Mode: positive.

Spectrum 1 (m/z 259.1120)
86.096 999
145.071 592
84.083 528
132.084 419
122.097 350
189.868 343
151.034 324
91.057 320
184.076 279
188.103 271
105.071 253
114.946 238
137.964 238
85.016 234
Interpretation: Small ions: 122.097 C8H12N+, 105.071 C8H9+.

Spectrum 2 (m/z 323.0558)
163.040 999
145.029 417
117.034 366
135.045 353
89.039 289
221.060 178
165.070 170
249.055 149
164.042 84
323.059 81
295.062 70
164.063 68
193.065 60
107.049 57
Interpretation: Composition C18H11O6+; not identified further.

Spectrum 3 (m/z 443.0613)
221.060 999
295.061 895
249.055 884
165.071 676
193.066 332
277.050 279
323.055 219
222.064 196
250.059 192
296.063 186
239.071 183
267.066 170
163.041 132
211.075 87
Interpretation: Ion formula probably C21H15O11+. Estimated probability 0.68.
Peaks: 323.055 C18H11O6+ | 295.061 C17H11O5+ | 277.050 C17H9O4+ | 267.066 C16H11O4+ | 249.055 C16H9O3+ | 239.071 C15H11O3+ | 221.060 C15H9O2+ | 211.075 C14H11O2+ | 193.066 C14H9O+ | 165.071 C13H9+ | 163.041 C9H7O3+

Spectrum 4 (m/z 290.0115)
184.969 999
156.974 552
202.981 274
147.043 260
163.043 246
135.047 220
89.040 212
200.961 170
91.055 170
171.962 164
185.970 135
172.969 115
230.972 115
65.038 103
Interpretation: Small ions: 89.040 C7H5+.

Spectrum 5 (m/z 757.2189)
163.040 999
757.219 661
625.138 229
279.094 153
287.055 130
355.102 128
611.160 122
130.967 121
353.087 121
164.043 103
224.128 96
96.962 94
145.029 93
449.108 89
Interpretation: Ion formula probably C33H41O20+. Estimated probability 0.83.
Peaks: 757.219 C33H41O20+ (precursor) | 611.160 C27H31O16+ | 449.108 C21H21O11+ | 355.102 C16H19O9+ | 353.087 C16H17O9+ | 287.055 C15H11O6+ | 163.040 C9H7O3+ | 145.029 C9H5O2+

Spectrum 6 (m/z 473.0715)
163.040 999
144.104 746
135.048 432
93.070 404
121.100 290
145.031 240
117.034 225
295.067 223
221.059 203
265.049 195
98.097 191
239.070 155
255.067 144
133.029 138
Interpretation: Small ions: 144.104 C7H14NO2+, 98.097 C6H12N+, 93.070 C7H9+.

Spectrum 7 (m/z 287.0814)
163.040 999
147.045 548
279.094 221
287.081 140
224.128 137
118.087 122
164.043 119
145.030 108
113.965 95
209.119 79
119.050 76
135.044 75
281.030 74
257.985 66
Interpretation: Small ions: 118.087 C5H12NO2+.

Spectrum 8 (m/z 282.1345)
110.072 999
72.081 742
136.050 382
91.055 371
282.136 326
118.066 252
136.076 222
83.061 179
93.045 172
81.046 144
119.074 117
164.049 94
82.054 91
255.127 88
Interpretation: Ion formula probably C14H20NO5+. This scan alone may not settle the call.

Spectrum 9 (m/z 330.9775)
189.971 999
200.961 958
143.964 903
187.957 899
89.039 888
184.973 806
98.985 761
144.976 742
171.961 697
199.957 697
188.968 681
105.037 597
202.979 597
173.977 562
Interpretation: Small ions: 89.039 C7H5+.

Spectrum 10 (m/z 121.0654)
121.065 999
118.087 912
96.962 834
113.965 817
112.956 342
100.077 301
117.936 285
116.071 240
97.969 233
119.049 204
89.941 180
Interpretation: Composition C8H9O+; not identified further. This scan alone may not settle the call. Some main peaks are unassigned, so the spectrum may be mixed.

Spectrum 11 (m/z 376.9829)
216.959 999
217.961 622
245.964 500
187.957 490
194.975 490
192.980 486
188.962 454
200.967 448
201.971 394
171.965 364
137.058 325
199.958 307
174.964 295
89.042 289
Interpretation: Unknown.

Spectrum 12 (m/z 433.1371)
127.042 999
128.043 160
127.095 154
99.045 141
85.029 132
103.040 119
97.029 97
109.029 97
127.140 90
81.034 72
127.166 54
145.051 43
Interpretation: Composition C18H25O12+; not identified further. Some main peaks are unassigned, so the spectrum may be mixed.

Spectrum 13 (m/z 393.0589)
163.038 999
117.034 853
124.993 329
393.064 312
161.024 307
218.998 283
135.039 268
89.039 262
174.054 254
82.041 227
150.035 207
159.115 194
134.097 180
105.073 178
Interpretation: Composition C16H18KO9+; not identified further. This scan alone may not settle the call.

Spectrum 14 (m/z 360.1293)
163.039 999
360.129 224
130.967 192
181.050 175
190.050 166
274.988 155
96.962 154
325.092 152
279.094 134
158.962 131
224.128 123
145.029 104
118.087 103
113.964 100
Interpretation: Ion formula probably C15H22NO9+. Estimated probability 0.69.
Peaks: 360.129 C15H22NO9+ (precursor) | 325.092 C15H17O8+ (loss of H2O + NH3) | 224.128 C12H18NO3+ | 190.050 C10H8NO3+ | 181.050 C9H9O4+ | 163.039 C9H7O3+ | 145.029 C9H5O2+ | 118.087 C5H12NO2+

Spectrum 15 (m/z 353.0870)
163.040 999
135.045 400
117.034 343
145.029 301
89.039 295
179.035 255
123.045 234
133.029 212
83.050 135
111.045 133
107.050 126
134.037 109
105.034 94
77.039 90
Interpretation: [M+H]+ of C16H16O9; a weak lead is Chlorogenoquinone (Not validated), O=C(C=CC1=CC(=O)C(=O)C=C1)OC1CC(O)(C(=O)O)CC(O)C1O or something close to it. Likely class: Organooxygen compounds. Estimated probability 0.51.
Chance of each structure for C16H16O9 [M+H]+: Chlorogenoquinone (Not validated), O=C(C=CC1=CC(=O)C(=O)C=C1)OC1CC(O)(C(=O)O)CC(O)C1O (0.46) | something else (0.54)
Peaks: 179.035 C9H7O4+ | 163.040 C9H7O3+ | 145.029 C9H5O2+ | 135.045 C8H7O2+ | 134.037 C8H6O2+• | 133.029 C8H5O2+ | 123.045 C7H7O2+ | 117.034 C8H5O+ | 111.045 C6H7O2+ | 107.050 C7H7O+ | 105.034 C7H5O+ | 89.039 C7H5+ | 83.050 C5H7O+ | 77.039 C6H5+

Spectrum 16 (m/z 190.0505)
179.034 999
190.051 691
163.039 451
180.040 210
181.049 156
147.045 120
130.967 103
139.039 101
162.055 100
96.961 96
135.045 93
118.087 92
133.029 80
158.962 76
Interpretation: Ion formula probably C10H8NO3+. Some main peaks are unassigned, so the spectrum may be mixed.

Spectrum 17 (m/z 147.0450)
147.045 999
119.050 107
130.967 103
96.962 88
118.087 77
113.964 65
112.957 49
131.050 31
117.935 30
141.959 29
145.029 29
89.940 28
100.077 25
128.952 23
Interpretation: Composition C9H7O2+; not identified further. This scan alone may not settle the call.

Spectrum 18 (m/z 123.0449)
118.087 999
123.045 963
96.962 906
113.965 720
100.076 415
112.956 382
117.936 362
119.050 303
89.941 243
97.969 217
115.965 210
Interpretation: Ion formula probably C7H7O2+. May be an in-source fragment. Some main peaks are unassigned, so the spectrum may be mixed.

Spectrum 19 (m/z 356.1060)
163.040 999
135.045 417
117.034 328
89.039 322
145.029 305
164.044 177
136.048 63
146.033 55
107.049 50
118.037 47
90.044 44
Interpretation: [M+H]+ of C16H18O9, probably Chlorogenic Acid, O=C(C=Cc1ccc(O)c(O)c1)OC1CC(O)(C(=O)O)CC(O)C1O. What was isolated is the M+1 isotope of that ion. Estimated probability 0.80.

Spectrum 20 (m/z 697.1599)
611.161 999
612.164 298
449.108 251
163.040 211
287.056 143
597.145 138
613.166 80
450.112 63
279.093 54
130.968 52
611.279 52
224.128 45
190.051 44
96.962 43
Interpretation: C30H33O19+; most likely C30H32O19 as [M+H]+. No structure assigned. Likely class: Flavonoids. This scan alone may not settle the call. Estimated probability 0.79.
Peaks: 611.161 C27H31O16+ (loss of C3H2O3) | 597.145 C26H29O16+ | 449.108 C21H21O11+ | 287.056 C15H11O6+ | 163.040 C9H7O3+

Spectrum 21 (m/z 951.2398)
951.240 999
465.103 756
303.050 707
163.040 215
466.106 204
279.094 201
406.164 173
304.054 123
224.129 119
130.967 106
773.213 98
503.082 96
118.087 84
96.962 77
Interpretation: C42H47O25+; most likely C42H46O25 as [M+H]+. No structure assigned. Likely class: Flavonoids. Estimated probability 0.84.
Chance of each structure for C42H46O25 [M+H]+: Quercetin 3-(2-caffeoylsophoroside) 7-glucoside, O=C(C=Cc1ccc(O)c(O)c1)OC1C(OC2C(Oc3c(-c4ccc(O)c(O)c4)oc4cc(OC5OC(CO)C(O)C(O)C5O)cc(O)c4c3=O)OC(CO)C(O)C2O)OC(CO)C(O)C1O (0.09) | O=C(C=Cc1ccc(O)c(O)c1)OCC1OC(Oc2c(-c3ccc(O)c(O)c3)oc3cc(OC4OC(CO)C(O)C(O)C4O)cc(O)c3c2=O)C(OC2OC(CO)C(O)C(O)C2O)C(O)C1O (in silico) (0.04) | something else (0.87)
Peaks: 951.240 C42H47O25+ (precursor) | 465.103 C21H21O12+ | 406.164 C21H26O8+• | 303.050 C15H11O7+ | 163.040 C9H7O3+

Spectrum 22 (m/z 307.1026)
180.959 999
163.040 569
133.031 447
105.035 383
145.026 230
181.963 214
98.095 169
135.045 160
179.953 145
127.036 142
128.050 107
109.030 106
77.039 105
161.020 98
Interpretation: Composition C12H19O9+; not identified further. This scan alone may not settle the call.

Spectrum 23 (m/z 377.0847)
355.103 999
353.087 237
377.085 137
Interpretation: Composition C16H18NaO9+; not identified further. This scan alone may not settle the call. Some main peaks are unassigned, so the spectrum may be mixed.

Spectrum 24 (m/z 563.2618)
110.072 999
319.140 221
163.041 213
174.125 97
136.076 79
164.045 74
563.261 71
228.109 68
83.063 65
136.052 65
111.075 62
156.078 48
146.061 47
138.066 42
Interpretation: C29H35N6O6+; most likely C29H34N6O6 as [M+H]+. No structure assigned. Estimated probability 0.70.
Chance of each structure for C29H34N6O6 [M+H]+: CC(C)C1NC(=O)C(Cc2ccc(O)cc2)NC(=O)C(Cc2cnc[nH]2)NC(=O)C(Cc2ccc(O)cc2)NC1=O (in silico) (0.04) | O=CC(Cc1cnc[nH]1)NC(=O)C(Cc1ccccc1)NC(=O)CNC(=O)CCCNC(=O)OCc1ccccc1 (0.03) | CC(C)C1NC(=O)C(Cc2cnc[nH]2)NC(=O)C(Cc2ccc(O)cc2)NC(=O)C(Cc2ccc(O)cc2)NC1=O (in silico) (0.03) | something else (0.90)
Peaks: 563.261 C29H35N6O6+ (precursor) | 228.109 C8H14N5O3+ | 174.125 C7H16N3O2+ | 163.041 C9H7O3+ | 156.078 C6H10N3O2+ | 146.061 C9H8NO+ | 138.066 C6H8N3O+ | 136.076 C8H10NO+ | 136.052 C6H6N3O+ | 110.072 C5H8N3+

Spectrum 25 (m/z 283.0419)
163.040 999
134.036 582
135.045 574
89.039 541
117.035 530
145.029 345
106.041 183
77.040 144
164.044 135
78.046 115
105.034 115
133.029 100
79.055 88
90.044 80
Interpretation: Small ions: 89.039 C7H5+, 79.055 C6H7+, 77.040 C6H5+.

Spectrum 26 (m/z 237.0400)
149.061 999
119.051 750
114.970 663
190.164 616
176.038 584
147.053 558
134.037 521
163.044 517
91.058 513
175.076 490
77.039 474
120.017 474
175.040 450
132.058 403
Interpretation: Ion formula probably C11H9O6+. Some main peaks are unassigned, so the spectrum may be mixed.

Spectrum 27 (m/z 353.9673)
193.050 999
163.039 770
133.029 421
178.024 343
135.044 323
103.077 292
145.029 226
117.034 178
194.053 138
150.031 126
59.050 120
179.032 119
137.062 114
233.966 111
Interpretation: Small ions: 137.062 C8H9O2+, 103.077 C5H11O2+, 59.050 C3H7O+.

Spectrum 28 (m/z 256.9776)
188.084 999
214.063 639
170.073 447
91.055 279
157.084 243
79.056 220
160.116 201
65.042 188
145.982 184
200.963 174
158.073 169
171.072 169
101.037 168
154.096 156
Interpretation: Unassigned.

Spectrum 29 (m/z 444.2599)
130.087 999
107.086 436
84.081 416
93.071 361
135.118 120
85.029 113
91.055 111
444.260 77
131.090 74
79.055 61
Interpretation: Formula candidates: C22H38NO8+ 0.44. Small ions: 135.118 C10H15+, 107.086 C8H11+, 93.071 C7H9+, 91.055 C7H7+, 85.029 C4H5O2+, 84.081 C5H10N+, 79.055 C6H7+. Often a marker: 84.081 (lysine or pipecolate immonium); isomers are possible.
